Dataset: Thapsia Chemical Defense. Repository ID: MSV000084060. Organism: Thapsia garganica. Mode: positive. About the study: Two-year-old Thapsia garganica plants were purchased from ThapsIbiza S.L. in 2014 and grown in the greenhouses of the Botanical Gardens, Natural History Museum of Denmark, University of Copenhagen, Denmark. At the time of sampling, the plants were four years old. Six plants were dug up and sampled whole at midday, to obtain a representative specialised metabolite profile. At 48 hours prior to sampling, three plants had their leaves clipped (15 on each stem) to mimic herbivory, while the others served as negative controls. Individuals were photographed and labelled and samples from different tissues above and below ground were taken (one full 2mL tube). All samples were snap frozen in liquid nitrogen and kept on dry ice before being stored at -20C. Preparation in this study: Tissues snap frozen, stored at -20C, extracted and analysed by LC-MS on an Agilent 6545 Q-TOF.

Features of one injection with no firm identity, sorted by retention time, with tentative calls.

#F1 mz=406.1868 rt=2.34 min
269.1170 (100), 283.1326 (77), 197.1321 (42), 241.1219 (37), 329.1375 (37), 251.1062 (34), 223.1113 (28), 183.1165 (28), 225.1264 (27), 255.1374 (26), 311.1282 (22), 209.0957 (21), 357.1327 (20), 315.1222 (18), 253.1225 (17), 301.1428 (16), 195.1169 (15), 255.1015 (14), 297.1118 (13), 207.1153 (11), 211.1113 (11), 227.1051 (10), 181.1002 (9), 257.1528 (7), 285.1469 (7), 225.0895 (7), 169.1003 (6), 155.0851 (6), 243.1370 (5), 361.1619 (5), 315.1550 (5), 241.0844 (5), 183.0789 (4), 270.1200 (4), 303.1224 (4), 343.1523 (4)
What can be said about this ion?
Reads as calcium adduct ion (CaC17H34O8+). Confidence 0.86.

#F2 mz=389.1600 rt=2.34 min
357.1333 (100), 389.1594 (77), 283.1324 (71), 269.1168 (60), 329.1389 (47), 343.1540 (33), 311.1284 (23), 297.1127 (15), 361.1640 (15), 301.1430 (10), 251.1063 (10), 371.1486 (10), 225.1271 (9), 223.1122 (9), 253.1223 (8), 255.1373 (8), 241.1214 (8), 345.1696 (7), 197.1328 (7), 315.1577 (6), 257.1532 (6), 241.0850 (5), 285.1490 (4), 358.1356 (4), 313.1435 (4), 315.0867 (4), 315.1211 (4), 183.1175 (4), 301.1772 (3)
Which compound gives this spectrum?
Mass differences fit CO to 361.1640, CH4O to 357.1333, CH2O2 to 343.1540, C2H4O2 to 329.1389. Ion formula probably C21H25O7+. A better scan would help confirm this. Confidence 0.80.

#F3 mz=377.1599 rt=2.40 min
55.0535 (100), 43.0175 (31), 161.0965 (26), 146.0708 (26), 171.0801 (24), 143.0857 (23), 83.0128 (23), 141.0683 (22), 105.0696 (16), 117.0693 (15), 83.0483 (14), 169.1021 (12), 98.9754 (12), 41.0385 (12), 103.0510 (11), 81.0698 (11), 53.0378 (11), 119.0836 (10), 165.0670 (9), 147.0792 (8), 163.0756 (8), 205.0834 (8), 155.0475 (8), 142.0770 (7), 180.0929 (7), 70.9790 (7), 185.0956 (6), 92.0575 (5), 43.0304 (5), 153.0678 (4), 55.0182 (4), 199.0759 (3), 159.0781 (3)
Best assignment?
Ion C20H25O7+, likely [M+H]+ of C20H24O7; structure open. Confidence 0.83.
Candidates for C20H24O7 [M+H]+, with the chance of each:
- Eupatundin, C=C1C(=O)OC2C1C(OC(=O)C(C)=CC)CC(=C)C1C(O)C3OC3(C)C21O: 0.18
- C=C1C(=O)OC2C1C(O)C(OC(=O)C=C(C)C)C(C)=C1CC3OC3(C)C12O: 0.07
- something else: 0.75

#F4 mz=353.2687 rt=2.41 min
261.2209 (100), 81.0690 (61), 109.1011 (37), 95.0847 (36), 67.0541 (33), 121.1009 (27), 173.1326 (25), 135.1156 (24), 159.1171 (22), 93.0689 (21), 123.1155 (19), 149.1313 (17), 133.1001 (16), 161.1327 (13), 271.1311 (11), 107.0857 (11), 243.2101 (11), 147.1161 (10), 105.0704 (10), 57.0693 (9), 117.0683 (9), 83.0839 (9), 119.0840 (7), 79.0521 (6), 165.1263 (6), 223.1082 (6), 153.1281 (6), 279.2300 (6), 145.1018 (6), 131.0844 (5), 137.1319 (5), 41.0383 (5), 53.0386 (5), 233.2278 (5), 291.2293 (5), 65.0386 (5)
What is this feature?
A weak lead: MG 18:3, C21H36O4, [M+H]+. Confidence 0.56.

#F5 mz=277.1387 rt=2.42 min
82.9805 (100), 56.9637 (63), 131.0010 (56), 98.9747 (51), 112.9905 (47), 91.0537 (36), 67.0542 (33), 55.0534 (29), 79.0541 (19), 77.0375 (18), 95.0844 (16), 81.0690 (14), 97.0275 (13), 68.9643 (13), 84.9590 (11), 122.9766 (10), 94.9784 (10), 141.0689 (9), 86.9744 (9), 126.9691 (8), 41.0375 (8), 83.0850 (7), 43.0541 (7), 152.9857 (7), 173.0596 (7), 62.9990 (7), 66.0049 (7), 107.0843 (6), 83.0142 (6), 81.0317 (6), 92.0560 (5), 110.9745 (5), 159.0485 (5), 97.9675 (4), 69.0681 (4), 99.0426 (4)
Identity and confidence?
Fragments with one fitting formula: 91.0537 C7H7+, 83.0850 C6H11+, 79.0541 C6H7+, 67.0542 C5H7+, 55.0534 C4H7+, 43.0541 C3H7+, 41.0375 C3H5+. Commonly read as 91.0537 (benzyl or tropylium), though other structures fit. No confident formula. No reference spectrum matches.

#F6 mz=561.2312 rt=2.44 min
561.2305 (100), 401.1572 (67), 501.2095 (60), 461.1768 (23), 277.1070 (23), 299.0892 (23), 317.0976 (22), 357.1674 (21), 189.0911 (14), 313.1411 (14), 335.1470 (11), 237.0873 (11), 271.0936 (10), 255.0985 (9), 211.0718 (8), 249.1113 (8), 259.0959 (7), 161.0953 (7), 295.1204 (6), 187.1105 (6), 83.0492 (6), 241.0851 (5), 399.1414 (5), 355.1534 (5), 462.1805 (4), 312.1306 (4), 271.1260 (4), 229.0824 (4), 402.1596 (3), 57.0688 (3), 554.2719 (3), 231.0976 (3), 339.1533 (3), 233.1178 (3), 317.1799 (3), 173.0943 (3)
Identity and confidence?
Mass differences fit C2H4O2 to 501.2095. [M+Na]+ of C27H38O11; a weak lead is CC=C(C)C(=O)OC1C(C)=C2C(C1OC(=O)CC(C)C)C(C)(OC(C)=O)CC(O)C1(O)C2OC(=O)C1(C)O or something close to it. Confidence 0.50.
Candidates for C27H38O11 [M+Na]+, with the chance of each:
- CC=C(C)C(=O)OC1C(C)=C2C(C1OC(=O)CC(C)C)C(C)(OC(C)=O)CC(O)C1(O)C2OC(=O)C1(C)O: 0.18
- something else: 0.82

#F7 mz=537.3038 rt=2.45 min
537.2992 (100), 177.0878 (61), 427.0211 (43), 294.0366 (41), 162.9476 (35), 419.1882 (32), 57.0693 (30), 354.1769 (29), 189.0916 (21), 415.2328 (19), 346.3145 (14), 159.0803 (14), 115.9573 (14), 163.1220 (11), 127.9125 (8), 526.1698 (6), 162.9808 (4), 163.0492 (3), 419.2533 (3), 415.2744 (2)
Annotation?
Ion formula probably C27H46NaO9+. A better scan would help confirm this.

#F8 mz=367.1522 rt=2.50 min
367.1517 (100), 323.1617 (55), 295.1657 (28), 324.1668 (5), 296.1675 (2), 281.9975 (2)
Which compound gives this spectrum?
Mass differences fit CO2 to 323.1617. Ion formula probably C20H24NaO5+. Confidence 0.53.
